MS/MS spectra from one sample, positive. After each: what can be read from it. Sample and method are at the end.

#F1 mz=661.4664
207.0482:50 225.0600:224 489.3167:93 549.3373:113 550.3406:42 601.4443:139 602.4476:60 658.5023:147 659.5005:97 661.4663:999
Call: Tentative composition C37H66NaO8+. Elutes at 611 s.

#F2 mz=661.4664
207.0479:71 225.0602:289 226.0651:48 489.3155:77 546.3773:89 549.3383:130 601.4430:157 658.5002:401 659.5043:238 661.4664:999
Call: Tentative composition C37H66NaO8+. Elutes at 615 s.

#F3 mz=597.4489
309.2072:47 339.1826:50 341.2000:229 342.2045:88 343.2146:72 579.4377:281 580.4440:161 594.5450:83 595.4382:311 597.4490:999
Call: Losses from the precursor: H2O to 579.4377. Elutes at 617 s.

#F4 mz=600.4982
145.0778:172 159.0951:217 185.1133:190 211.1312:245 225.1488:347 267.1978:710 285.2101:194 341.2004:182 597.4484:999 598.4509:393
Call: Unknown. Elutes at 622 s.

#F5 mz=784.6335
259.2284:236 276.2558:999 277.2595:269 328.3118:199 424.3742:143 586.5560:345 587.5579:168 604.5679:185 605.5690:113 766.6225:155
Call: Losses from the precursor: H2O to 766.6225, C6H12O6 to 604.5679. Elutes at 628 s.

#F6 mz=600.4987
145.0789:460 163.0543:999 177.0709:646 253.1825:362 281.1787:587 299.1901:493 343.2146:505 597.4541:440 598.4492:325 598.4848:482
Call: Unknown. Elutes at 630 s.

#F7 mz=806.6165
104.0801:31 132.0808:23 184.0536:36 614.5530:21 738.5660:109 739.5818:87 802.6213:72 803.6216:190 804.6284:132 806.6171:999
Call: By mass alone: 132.0808 C9H10N+. Elutes at 633 s.

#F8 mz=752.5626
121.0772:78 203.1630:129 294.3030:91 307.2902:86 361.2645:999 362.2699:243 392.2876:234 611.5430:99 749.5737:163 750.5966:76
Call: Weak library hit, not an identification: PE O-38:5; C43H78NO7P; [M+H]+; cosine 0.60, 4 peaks. Elutes at 647 s.

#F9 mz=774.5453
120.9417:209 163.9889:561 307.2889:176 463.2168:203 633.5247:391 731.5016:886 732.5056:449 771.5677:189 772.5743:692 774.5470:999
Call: Tentative composition C45H77NO7P+. This scan alone may not settle the call. Elutes at 653 s.

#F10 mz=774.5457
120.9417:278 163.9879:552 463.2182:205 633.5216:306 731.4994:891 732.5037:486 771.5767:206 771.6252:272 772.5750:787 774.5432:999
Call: Tentative composition C45H77NO7P+. This scan alone may not settle the call. Elutes at 656 s.

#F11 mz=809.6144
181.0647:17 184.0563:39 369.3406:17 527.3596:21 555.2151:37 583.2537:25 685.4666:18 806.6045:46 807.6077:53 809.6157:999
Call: No confident match or formula. Elutes at 656 s.

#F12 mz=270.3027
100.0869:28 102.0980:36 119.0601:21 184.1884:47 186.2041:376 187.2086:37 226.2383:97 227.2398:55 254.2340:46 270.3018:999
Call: No confident match or formula. Elutes at 656 s.

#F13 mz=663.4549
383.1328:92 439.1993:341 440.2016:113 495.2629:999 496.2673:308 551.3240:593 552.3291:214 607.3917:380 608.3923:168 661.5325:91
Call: Ion formula C42H64O4P+; adduct and structure open. This scan alone may not settle the call. Elutes at 662 s.

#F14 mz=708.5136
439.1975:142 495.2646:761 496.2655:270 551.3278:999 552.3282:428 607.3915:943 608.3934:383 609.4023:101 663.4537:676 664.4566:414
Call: Ranked ion formulas (unconfirmed): C44H71NO4P+ (score 0.11, explains 46%). Losses from the precursor: C2H7N to 663.4537. Elutes at 665 s.

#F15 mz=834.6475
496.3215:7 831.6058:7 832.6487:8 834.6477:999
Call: Tentative composition C47H89NNaO9+. Another ion of the same compound would help confirm this. Elutes at 671 s.

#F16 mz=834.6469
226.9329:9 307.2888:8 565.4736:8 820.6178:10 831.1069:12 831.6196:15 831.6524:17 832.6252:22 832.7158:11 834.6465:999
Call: Tentative composition C47H89NNaO9+. Another ion of the same compound would help confirm this. Elutes at 673 s.

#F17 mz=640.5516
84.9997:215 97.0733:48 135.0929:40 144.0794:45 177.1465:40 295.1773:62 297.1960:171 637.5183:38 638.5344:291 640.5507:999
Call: Unknown. Elutes at 674 s.

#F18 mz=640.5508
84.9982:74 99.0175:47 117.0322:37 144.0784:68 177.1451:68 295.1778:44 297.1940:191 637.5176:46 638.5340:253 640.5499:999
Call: Unassigned. Elutes at 675 s.

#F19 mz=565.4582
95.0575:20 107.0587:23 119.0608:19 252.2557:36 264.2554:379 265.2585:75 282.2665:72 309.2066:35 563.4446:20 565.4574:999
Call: Ranked ion formulas (unconfirmed): C33H61N2O5+ (score 0.22, explains 49%). Elutes at 676 s.

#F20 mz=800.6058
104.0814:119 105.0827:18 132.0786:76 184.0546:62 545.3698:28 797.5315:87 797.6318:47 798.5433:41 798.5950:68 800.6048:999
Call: By mass alone: 104.0814 C3H10N3O+. Elutes at 692 s.

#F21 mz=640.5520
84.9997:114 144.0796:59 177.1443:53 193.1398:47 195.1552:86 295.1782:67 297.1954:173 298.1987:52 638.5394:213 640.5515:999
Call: No confident match or formula. Elutes at 709 s.

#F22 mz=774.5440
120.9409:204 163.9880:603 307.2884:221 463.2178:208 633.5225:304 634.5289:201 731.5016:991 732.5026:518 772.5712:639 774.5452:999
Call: Tentative composition C43H78NNaO7P+. Another ion of the same compound would help confirm this. Elutes at 725 s.

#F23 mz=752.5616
119.0604:65 203.1621:114 269.2137:59 294.3043:118 307.2881:149 361.2657:999 362.2685:285 392.2853:288 393.2910:72 611.5398:100 [C41H71O3+]
Call: Ion formula C43H79NO7P+; adduct and structure open. Likely class: Glycerophospholipids. This scan alone may not settle the call. (p = 0.96). Elutes at 728 s.

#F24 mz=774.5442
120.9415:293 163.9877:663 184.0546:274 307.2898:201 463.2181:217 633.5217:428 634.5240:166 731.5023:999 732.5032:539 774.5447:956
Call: Tentative composition C43H78NNaO7P+. Another ion of the same compound would help confirm this. Elutes at 729 s.

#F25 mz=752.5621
119.0601:64 203.1628:116 294.3035:93 307.2895:112 361.2653:999 362.2690:279 392.2850:272 393.2894:65 611.5407:99 [C41H71O3+] 689.4990:111
Call: Ion formula C43H79NO7P+; adduct and structure open. Likely class: Glycerophospholipids. This scan alone may not settle the call. (p = 0.95). Elutes at 730 s.

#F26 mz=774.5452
120.9412:358 163.9881:688 184.0551:684 307.2897:234 463.2193:281 633.5212:396 [C41H70NaO3+] 634.5242:198 731.5000:997 [C41H73NaO7P+ loss of C2H5N] 732.5044:505 [C41H74NaO7P+•] 774.5437:999 [C43H78NNaO7P+ (precursor)]
Call: A weak lead: PE O-38:5, C43H78NO7P, [M+Na]+. Another ion of the same compound would help confirm this. (p = 0.62). Elutes at 730 s.

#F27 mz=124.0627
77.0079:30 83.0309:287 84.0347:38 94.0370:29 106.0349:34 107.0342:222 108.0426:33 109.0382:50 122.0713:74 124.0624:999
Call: By mass alone: 107.0342 C3H7O4+. Elutes at 731 s.

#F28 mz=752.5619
203.1631:105 294.3040:91 307.2892:144 361.2654:999 362.2692:255 392.2866:282 611.5408:116 [C41H71O3+] 687.4807:78 689.4960:265 749.5776:85
Call: Ion formula C43H79NO7P+; adduct and structure open. Likely class: Glycerophospholipids. This scan alone may not settle the call. (p = 0.95). Elutes at 733 s.

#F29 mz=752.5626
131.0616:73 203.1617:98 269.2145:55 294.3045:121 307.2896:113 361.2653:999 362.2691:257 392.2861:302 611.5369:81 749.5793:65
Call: Tentative composition C43H79NO7P+. This scan alone may not settle the call. (p = 0.86). Elutes at 734 s.

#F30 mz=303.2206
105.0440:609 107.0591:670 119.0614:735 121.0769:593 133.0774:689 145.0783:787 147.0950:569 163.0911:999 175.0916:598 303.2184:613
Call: Not annotated. Elutes at 739 s.

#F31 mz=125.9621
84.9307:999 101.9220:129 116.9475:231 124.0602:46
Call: Likely inorganic or metal-containing ion. (p = 0.80). Elutes at 740 s.

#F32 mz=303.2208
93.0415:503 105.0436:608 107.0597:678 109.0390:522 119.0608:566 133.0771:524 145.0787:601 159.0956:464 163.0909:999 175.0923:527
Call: Unknown. Elutes at 740 s.

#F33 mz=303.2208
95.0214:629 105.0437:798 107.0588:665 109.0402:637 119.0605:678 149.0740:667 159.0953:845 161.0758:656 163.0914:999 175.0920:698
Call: Unknown. Elutes at 742 s.

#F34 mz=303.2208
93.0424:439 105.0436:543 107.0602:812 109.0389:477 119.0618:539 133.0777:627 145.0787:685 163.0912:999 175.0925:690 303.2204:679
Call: Not annotated. Elutes at 745 s.

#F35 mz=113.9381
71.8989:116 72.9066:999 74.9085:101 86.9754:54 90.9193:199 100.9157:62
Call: Likely inorganic or metal-containing ion. (p = 0.80). Elutes at 750 s.

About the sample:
Sample origin: Sarcophyton glaucum
MS platform: maXis
Method: C18 reverse phase, ESI positive, maXis
Setting: Neco Channel
Material: soft coral crude extract
Strain: S. glaucum clade D
Latitude and longitude as deposited: 7.21 N, 134.38 E
Extract: dichloromethane-methanol (1:1)
Study: Sarcophyton coral samples from Palau
